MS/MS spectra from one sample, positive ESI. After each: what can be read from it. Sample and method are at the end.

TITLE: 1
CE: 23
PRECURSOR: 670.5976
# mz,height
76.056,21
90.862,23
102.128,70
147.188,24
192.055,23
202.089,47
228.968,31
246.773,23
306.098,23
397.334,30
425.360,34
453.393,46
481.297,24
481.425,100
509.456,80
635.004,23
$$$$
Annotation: Ion formula C40H80NO6+; adduct and structure open. This scan alone may not settle the call. RT 1099 s.

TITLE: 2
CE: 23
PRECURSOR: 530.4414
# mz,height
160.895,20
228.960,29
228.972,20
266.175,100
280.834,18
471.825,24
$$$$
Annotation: Ion formula probably C30H60NO6+. This scan alone may not settle the call. Much of the strong signal is not assigned to this ion. RT 1101 s.

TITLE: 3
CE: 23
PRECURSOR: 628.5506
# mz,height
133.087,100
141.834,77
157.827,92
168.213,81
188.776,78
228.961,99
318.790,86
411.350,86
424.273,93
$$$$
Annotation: Ion C37H74NO6+, likely [M+NH4]+ of C37H70O6; structure open. Much of the strong signal is not assigned to this ion. RT 1101 s.

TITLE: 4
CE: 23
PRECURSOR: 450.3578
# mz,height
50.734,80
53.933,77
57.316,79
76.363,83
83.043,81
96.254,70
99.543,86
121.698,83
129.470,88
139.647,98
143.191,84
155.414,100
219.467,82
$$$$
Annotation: Ion formula probably C27H48NO4+. This scan alone may not settle the call. Much of the strong signal is not assigned to this ion. RT 1101 s.

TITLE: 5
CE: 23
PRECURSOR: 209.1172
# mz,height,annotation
135.080,79,C9H11O+
149.023,2,
209.117,100,C12H17O3+ precursor
$$$$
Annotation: Ion C12H17O3+, likely [M+H]+ of C12H16O3; structure open. Confidence 0.84. RT 1103 s.

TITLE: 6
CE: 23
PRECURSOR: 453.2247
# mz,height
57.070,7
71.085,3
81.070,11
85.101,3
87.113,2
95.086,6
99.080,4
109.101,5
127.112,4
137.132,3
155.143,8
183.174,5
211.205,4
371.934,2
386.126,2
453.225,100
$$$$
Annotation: Tentative formulas, best first: C25H34NaO6+ (score 0.35, explains 80%). The spectrum may be mixed. RT 1104 s.

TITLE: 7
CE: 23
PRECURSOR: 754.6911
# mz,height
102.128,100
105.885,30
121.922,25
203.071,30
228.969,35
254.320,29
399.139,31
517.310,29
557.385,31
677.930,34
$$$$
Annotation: Ion formula probably C46H92NO6+. RT 1105 s.

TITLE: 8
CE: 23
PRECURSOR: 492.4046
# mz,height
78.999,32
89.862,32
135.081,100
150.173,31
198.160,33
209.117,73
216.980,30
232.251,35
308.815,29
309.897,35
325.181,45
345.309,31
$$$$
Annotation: Ion formula probably C30H54NO4+. RT 1105 s.

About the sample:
Sample origin: Homo sapiens
Acquired on: Thermo Orbitrap Exploris 240
Material: cultured fibroblast cells
Strain: HFF-hTERT fibroblasts
Treatment: HCMV infection (TB40/E-GFP)
Time: 48 hours post infection
Sample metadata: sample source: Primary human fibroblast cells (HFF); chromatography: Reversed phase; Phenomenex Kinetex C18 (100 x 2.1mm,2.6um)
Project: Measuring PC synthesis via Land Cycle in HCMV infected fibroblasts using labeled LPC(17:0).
